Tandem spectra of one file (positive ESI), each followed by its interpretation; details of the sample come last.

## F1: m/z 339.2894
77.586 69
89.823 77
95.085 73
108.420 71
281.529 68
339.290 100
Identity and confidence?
Ion formula C21H39O3+; adduct and structure open. This scan alone may not settle the call. Much of the strong signal is not assigned to this ion. Observed at 14.3 min. Energy setting: 30.

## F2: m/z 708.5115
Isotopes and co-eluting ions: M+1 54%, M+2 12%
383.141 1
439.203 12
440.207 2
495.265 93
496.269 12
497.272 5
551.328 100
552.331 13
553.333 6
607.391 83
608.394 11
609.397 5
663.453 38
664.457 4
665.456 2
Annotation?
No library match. Candidate ion formulas, none certain: C44H71NO4P+ (score 0.33, explains 66%). Mass differences fit C2H7N to 663.453. Observed at 14.3 min. Energy setting: 30.

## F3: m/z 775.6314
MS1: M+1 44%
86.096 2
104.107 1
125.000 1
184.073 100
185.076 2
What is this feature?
Likely the lipid SM 38:1;O3 (C43H88N2O7P, [M]+). Estimated probability 0.85. Observed at 14.3 min. Energy setting: 30.

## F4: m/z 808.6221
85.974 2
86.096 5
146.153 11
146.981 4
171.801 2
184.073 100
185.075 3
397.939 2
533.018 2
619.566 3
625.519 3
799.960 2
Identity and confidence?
Fragments: 184.073 C5H15NO4P+, 146.153 C8H20NO+, 86.096 C5H12N+. Tentative composition C47H87NO7P+. Observed at 14.3 min. Energy setting: 30.

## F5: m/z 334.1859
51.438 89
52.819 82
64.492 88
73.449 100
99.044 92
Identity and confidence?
Tentative composition C15H28NO7+. This scan alone may not settle the call. Much of the strong signal is not assigned to this ion. Observed at 14.3 min. Energy setting: 30.

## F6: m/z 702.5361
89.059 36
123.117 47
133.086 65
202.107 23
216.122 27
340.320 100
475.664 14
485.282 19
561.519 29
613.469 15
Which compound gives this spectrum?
Tentative composition C35H76NO12+. This scan alone may not settle the call. Estimated probability 0.70. Observed at 14.3 min. Energy setting: 30.

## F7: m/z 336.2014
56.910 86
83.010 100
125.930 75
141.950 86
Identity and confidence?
Tentative composition C15H30NO7+. This ion alone may not settle the call. Much of the strong signal is not assigned to this ion. Observed at 14.3 min. Energy setting: 30.

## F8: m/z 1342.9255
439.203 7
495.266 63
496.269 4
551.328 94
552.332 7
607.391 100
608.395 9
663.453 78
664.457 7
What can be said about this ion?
Tentative composition C84H130NO8P2+. This ion alone may not settle the call. Much of the strong signal is not assigned to this ion. Observed at 14.3 min. Energy setting: 30.

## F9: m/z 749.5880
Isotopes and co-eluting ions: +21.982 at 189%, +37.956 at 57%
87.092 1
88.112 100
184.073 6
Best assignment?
[M+H]+ of PC 33:0, C41H82NO8P. The selected precursor is its M+1 isotope peak. Estimated probability 0.91. Observed at 14.3 min. Energy setting: 30.

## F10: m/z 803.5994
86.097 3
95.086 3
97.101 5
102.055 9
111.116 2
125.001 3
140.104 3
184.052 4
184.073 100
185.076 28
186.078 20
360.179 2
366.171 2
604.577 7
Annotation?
Likely the lipid PC 36:2;O (C44H84NO9P, [M+H]+). The selected precursor is its M+1 isotope peak. Estimated probability 0.87. The spectrum may be mixed. Observed at 14.3 min. Energy setting: 30.

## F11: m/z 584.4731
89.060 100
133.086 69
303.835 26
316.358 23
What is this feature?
Peaks explained: 133.086 C6H13O3+, 89.060 C4H9O2+. Likely formula C30H62O9 ([M+NH4]+, ion C30H66NO9+). Estimated probability 0.72. Observed at 14.3 min. Energy setting: 30.
Candidates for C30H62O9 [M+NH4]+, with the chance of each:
  CCCCCCCCCCCCCCOCCOCCOCCOCCOCCOCCOCCOCCO (31%)
  CCCCCCCCOCCOCCOCCOCCOCCOCCOCCOCCOCCCCCC (5%)
  CCCCCCCOCCOCCOCCOCCOCCOCCOCCOCCOCCCCCCC (4%)
  something else (60%)

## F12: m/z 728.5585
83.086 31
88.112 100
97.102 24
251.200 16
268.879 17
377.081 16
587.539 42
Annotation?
Assigned ions: 587.539 C39H71O3+, 88.112 C5H14N+. Likely formula C41H78NO7P ([M+H]+, ion C41H79NO7P+). Class: Glycerophospholipids. Estimated probability 0.86. The spectrum may be mixed. Observed at 14.3 min. Energy setting: 30.

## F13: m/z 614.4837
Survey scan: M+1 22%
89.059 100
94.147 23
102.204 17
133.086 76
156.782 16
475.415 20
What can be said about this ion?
Main product ions: 133.086 C6H13O3+, 89.059 C4H9O2+. Likely formula C31H64O10 ([M+NH4]+, ion C31H68NO10+). Estimated probability 0.72. Observed at 14.3 min. Energy setting: 30.
Candidates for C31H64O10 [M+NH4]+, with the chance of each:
  CCCCCCCCCCCCCOCCOCCOCCOCCOCCOCCOCCOCCOCCO (18%)
  something else (82%)

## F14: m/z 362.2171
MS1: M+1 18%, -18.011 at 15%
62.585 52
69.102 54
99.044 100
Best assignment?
Tentative composition C17H32NO7+. This scan alone may not settle the call. Much of the strong signal is not assigned to this ion. Observed at 14.3 min. Energy setting: 30.

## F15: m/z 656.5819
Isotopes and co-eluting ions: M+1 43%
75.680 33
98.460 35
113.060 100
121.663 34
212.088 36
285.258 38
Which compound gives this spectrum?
Tentative composition C39H78NO6+. Much of the strong signal is not assigned to this ion. Observed at 14.3 min. Energy setting: 30.

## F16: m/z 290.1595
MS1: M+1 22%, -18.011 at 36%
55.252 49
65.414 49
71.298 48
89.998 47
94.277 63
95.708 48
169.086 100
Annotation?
Ion formula C13H24NO6+; adduct and structure open. This scan alone may not settle the call. Much of the strong signal is not assigned to this ion. Observed at 14.3 min. Energy setting: 30.

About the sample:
Source: Caenorhabditis elegans
MS platform: Thermo Orbitrap ID-X Tribrid
Time: day 1 adult
Material: whole worms (day 1 adults)
Genotype: osm-8(dr170) mutant
Method: positive mode lipidomics, C18
Medium: NGM plates with OP50, 51 mM NaCl
Sample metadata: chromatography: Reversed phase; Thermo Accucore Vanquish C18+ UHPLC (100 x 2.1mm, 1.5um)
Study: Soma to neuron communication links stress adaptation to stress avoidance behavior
